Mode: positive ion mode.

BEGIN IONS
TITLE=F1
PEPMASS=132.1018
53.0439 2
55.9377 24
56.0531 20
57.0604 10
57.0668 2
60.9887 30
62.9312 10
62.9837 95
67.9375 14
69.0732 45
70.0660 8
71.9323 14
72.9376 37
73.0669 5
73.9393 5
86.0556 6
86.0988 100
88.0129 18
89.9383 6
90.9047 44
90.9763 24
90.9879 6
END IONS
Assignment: The ion is C6H14NO2+. Much of the strong signal is not assigned to this ion. Retention 22.1 min.

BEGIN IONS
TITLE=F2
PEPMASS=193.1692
59.0540 4
77.0391 4 C6H5+
80.0486 11 C5H6N+
81.0574 6
84.9608 5
91.0566 12
94.0649 19 C6H8N+ (C6H13N lost)
101.0156 4
110.0892 6
121.0815 9
122.0749 3
122.0826 9
135.0903 46
136.1006 88 C8H12N2+•
137.1066 82 C8H13N2+ (C4H8 lost)
149.1053 16
149.1114 5
150.1109 7
150.1251 5
151.1262 5
178.1479 5
193.1716 100 C12H21N2+ precursor
END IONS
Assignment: Best ion formula, uncertain: C12H21N2+. The call may need more than this one scan. Confidence 0.76. Retention 22.1 min.
Candidates for C12H20N2 [M+H]+, with the chance of each: Pyrazine, trimethyl(3-methylbutyl)-, Cc1nc(C)c(CCC(C)C)nc1C 35%; 2,3,5-Trimethyl-6-(2-methylbutyl)pyrazine, CCC(C)Cc1nc(C)c(C)nc1C 11%; none of these 54%

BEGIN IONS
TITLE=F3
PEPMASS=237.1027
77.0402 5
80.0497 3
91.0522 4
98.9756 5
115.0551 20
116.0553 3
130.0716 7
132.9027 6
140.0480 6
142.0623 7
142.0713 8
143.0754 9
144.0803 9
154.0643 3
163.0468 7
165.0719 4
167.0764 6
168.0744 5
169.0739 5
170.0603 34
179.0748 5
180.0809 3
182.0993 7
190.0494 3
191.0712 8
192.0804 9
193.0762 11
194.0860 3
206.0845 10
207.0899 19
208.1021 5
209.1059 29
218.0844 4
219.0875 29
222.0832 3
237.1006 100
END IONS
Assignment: Precursor loses CH3NO to 192.0804. Small ions: 115.0551 C9H7+. No formula scored well. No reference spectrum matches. Retention 22.1 min.

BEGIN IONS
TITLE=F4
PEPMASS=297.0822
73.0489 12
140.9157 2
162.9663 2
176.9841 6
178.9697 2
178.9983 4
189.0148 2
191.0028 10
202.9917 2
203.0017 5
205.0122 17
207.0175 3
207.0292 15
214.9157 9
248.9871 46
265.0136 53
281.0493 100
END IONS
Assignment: Likely siloxane background ion. Confidence 0.95. Retention 22.1 min.

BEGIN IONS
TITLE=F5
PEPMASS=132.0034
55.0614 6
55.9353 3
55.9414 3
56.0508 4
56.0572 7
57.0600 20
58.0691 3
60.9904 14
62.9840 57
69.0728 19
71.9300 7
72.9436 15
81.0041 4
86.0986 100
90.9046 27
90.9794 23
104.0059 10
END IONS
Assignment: Likely inorganic or metal-containing ion. A better scan would help confirm this. Confidence 0.78. Retention 22.1 min.

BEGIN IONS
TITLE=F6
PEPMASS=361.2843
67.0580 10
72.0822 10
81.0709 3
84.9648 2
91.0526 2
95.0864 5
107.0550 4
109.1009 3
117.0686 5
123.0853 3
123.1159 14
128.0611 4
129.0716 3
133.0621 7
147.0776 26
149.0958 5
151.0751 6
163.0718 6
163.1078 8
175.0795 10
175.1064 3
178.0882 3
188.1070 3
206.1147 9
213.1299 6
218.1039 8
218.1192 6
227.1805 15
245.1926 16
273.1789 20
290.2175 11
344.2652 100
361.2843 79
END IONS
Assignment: Best ion formula, uncertain: C22H37N2O2+. This ion alone may not settle the call. Much of the strong signal is not assigned to this ion. Retention 22.1 min.

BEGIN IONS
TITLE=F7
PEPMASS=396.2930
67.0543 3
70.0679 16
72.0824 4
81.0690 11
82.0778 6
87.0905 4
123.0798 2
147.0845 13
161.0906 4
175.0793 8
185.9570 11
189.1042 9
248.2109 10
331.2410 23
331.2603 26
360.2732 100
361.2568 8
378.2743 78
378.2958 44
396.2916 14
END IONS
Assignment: Best ion formula, uncertain: C22H39N2O4+. What was isolated is the M+1 isotope of that ion. Retention 22.1 min.

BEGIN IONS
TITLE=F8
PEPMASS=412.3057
58.0659 8 C3H8N+
59.0745 5
118.0860 58 C5H12NO2+
412.3034 100 C23H42NO5+ precursor
END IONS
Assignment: Best ion formula, uncertain: C23H42NO5+. Likely class: Carboxylic acids and derivatives. Confidence 0.83. Retention 22.1 min.

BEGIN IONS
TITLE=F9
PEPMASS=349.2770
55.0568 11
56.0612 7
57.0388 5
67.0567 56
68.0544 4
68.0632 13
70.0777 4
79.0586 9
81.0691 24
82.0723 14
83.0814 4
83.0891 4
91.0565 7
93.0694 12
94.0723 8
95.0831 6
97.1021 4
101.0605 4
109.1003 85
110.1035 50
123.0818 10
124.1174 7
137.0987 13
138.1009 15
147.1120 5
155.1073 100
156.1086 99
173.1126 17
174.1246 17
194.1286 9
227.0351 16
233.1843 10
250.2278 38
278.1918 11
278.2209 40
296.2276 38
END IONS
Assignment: Small ions: 155.1073 C9H15O2+, 147.1120 C6H15N2O2+. No formula scored well. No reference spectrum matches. Retention 22.2 min.

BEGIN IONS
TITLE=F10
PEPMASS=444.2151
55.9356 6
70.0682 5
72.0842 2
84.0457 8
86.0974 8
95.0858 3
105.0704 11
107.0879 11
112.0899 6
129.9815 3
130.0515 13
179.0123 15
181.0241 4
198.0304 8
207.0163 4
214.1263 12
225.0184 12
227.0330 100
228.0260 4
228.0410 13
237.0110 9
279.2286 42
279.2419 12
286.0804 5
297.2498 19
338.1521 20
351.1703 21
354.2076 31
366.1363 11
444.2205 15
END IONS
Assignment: Small ions: 105.0704 C8H9+, 86.0974 C5H12N+. Candidate ion formulas, none certain: C20H34N3O6S+, score 0.10. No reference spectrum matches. Retention 22.2 min.

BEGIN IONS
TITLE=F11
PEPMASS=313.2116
55.0222 24
55.0573 51
67.0565 98
69.0702 37 C5H9+
77.0429 22
79.0556 59
81.0700 81 C6H9+
83.0869 21
91.0561 40
93.0705 59 C7H9+
95.0867 70 C7H11+
97.1001 53 C7H13+
105.0709 36 C8H9+
107.0867 35 C8H11+
109.0660 17 C7H9O+
109.0998 100
113.0973 19 C7H13O+
117.0709 19 C9H9+
119.0880 49
121.1022 48 C9H13+
123.1160 21 C9H15+
125.0955 18 C8H13O+
131.0814 33 C5H11N2O2+
135.1169 27 C10H15+
137.0921 36 C4H13N2O3+
147.1164 23 C11H15+
155.1047 92
156.8865 38
161.1271 20
165.1267 34 C11H17O+
171.1131 63 C8H15N2O2+
181.1182 26 C6H17N2O4+
241.1897 18 C13H25N2O2+ (C3H4O2 lost)
277.2100 97
277.2316 32
295.2481 20
END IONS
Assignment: Best ion formula, uncertain: C16H29N2O4+. Confidence 0.57. Retention 22.2 min.

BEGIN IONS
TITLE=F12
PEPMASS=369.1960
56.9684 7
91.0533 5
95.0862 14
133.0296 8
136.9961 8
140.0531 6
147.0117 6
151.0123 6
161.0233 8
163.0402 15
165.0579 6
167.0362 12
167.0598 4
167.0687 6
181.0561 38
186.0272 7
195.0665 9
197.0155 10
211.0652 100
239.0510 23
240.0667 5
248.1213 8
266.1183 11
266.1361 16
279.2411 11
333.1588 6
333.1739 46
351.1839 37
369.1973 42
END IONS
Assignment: Precursor loses H2O to 351.1839, 2 H2O to 333.1739. Small ions: 95.0862 C7H11+. No formula scored well. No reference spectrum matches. Retention 22.2 min.

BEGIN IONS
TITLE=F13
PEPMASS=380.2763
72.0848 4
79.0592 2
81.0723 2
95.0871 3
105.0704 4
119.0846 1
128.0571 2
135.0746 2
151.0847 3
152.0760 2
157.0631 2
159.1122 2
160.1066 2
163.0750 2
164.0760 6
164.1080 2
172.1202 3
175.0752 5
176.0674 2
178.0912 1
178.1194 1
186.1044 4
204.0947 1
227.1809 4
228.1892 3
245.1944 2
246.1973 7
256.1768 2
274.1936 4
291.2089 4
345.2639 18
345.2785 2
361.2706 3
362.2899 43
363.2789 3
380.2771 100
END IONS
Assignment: Best ion formula, uncertain: C20H39NNaO4+. This ion alone may not settle the call. Retention 22.3 min.

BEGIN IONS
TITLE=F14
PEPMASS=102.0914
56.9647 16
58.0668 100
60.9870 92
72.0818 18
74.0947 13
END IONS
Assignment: Best ion formula, uncertain: C5H12NO+. The call may need more than this one scan. Much of the strong signal is not assigned to this ion. Retention 22.3 min.

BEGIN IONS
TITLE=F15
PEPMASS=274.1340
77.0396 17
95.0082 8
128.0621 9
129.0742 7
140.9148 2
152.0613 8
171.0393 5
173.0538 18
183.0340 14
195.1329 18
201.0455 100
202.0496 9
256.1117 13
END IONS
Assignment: Small ions: 77.0396 C6H5+. Candidate ion formulas, none certain: C18H16N3+, score 0.40. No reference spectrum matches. Retention 22.3 min.

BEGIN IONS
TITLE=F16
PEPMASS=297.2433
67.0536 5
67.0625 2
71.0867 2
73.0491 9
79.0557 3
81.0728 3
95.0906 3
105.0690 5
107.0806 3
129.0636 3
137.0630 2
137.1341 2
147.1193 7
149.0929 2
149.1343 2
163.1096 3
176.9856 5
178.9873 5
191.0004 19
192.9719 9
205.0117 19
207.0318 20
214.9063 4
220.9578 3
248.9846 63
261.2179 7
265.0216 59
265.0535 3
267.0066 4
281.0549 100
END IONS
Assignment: Likely siloxane background ion. Confidence 0.95. Retention 22.3 min.

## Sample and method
Source given for the study: vinegar
Instrument: Agilent 5977B,  TripleTOF5600
Run details: material: commercial vinegar
Project: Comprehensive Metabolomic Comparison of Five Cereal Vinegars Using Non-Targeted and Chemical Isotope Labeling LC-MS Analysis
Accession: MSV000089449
